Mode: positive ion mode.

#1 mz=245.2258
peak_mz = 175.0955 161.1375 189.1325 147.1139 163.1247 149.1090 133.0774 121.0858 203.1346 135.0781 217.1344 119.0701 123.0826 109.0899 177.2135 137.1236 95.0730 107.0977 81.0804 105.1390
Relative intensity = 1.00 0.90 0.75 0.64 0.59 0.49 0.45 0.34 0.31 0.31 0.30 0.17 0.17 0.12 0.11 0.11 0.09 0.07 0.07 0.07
Best ion formula, uncertain: C18H29+. Possibly formed in the source. Some main peaks are unassigned, so the spectrum may be mixed. Retention 510 s.

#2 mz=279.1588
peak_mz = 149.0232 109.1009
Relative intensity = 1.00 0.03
Ion C16H23O4+, likely [M+H]+ of C16H22O4; structure open. Class: Benzene and substituted derivatives. Retention 514 s.
Peak formulas, by exact mass: 149.0232 C8H5O3+
Ranked candidates for C16H22O4 [M+H]+: Dibutyl phthalate, CCCCOC(=O)c1ccccc1C(=O)OCCCC, p=0.30; Diisobutyl phthalate, CC(C)COC(=O)c1ccccc1C(=O)OCC(C)C, p=0.07; MEHP, CCCCC(CC)COC(=O)c1ccccc1C(=O)O, p=0.05; not listed, p=0.58

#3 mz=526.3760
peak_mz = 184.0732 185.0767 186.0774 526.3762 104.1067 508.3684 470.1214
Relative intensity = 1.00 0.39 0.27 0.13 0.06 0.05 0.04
Best ion formula, uncertain: C26H55NO7P+. Class: Glycerophospholipids. The selected precursor is its M+2 isotope peak. Retention 521 s.

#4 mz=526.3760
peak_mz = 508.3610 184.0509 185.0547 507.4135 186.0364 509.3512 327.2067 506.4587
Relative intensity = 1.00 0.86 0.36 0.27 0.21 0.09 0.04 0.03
Best ion formula, uncertain: C26H55NO7P+. The selected precursor is its M+2 isotope peak. Retention 522 s.

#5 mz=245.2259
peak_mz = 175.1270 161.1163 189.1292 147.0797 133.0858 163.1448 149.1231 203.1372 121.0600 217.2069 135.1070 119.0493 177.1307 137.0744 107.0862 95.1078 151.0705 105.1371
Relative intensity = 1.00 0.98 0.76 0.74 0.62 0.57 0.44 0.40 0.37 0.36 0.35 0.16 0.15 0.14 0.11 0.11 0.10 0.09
Best ion formula, uncertain: C18H29+. This ion alone may not settle the call. Some main peaks are unassigned, so the spectrum may be mixed. Retention 524 s.

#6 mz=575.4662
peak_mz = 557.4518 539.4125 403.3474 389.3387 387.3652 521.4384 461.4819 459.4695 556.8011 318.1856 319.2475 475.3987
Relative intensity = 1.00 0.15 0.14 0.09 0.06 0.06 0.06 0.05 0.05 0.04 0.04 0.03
Composition C36H63O5+; not identified further. A better scan would help confirm this. Retention 526 s.

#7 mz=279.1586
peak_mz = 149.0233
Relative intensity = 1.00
Ion C16H23O4+, likely [M+H]+ of C16H22O4; structure open. Class: Benzene and substituted derivatives. Retention 528 s.
Peak formulas, by exact mass: 149.0233 C8H5O3+
Ranked candidates for C16H22O4 [M+H]+: Dibutyl phthalate, CCCCOC(=O)c1ccccc1C(=O)OCCCC, p=0.30; Diisobutyl phthalate, CC(C)COC(=O)c1ccccc1C(=O)OCC(C)C, p=0.07; MEHP, CCCCC(CC)COC(=O)c1ccccc1C(=O)O, p=0.05; not listed, p=0.58

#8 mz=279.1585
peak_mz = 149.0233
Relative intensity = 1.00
Ion C16H23O4+, likely [M+H]+ of C16H22O4; structure open. Class: Benzene and substituted derivatives. Retention 537 s.
Peak formulas, by exact mass: 149.0233 C8H5O3+
Ranked candidates for C16H22O4 [M+H]+: Dibutyl phthalate, CCCCOC(=O)c1ccccc1C(=O)OCCCC, p=0.30; Diisobutyl phthalate, CC(C)COC(=O)c1ccccc1C(=O)OCC(C)C, p=0.07; MEHP, CCCCC(CC)COC(=O)c1ccccc1C(=O)O, p=0.05; not listed, p=0.58

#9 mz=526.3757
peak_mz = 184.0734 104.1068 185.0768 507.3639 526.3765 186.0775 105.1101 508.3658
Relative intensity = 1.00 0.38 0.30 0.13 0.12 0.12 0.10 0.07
Composition C26H55NO7P+; not identified further. Class: Glycerophospholipids. The selected precursor is its M+2 isotope peak. Retention 537 s.

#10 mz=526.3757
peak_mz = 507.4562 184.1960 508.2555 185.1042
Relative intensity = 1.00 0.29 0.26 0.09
Best ion formula, uncertain: C26H55NO7P+. The selected precursor is its M+2 isotope peak. Retention 537 s.

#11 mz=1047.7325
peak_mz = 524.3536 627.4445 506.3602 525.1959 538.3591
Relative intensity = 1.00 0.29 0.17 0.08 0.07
Composition C52H109N2O14P2+; not identified further. A better scan would help confirm this. Some main peaks are unassigned, so the spectrum may be mixed. Retention 540 s.

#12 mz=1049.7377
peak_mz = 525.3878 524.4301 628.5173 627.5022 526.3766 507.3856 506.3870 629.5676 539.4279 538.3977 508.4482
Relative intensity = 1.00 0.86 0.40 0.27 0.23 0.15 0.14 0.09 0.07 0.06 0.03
Composition C52H109N2O14P2+; not identified further. The selected precursor is its M+2 isotope peak. Retention 544 s.

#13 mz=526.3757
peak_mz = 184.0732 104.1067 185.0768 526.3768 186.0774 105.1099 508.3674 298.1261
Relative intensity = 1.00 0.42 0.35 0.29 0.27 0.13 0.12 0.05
Composition C26H55NO7P+; not identified further. Class: Glycerophospholipids. The selected precursor is its M+2 isotope peak. Retention 547 s.

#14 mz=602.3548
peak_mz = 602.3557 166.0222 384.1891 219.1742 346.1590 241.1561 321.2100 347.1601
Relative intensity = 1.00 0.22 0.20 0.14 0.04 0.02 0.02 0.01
[M+Na]+ of C34H49N3O5, probably Cn1c(=O)n(Cc2cc(C(C)(C)C)c(O)c(C(C)(C)C)c2)c(=O)n(Cc2cc(C(C)(C)C)c(O)c(C(C)(C)C)c2)c1=O. Class: Benzene and substituted derivatives. Retention 552 s.
Peak formulas, by exact mass: 602.3557 precursor; 384.1891 C19H27N3NaO4+; 241.1561 C15H22NaO+; 219.1742 C15H23O+; 166.0222 C4H5N3NaO3+
Ranked candidates for C34H49N3O5 [M+Na]+: Cn1c(=O)n(Cc2cc(C(C)(C)C)c(O)c(C(C)(C)C)c2)c(=O)n(Cc2cc(C(C)(C)C)c(O)c(C(C)(C)C)c2)c1=O, p=0.77; not listed, p=0.23

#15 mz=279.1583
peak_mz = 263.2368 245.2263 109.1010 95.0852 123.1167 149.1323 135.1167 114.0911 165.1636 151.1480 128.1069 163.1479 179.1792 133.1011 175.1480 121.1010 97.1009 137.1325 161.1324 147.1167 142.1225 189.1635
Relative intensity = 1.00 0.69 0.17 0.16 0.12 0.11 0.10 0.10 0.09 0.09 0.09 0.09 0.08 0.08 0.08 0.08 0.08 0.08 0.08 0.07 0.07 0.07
Ion C16H23O4+, likely [M+H]+ of C16H22O4; structure open. Some main peaks are unassigned, so the spectrum may be mixed. Retention 556 s.

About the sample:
Species: Homo sapiens
Run details: extract: modified Folch chloroform/methanol; method: LC-MS positive mode, Orbitrap Velos, CSH column; material: plasma
Title: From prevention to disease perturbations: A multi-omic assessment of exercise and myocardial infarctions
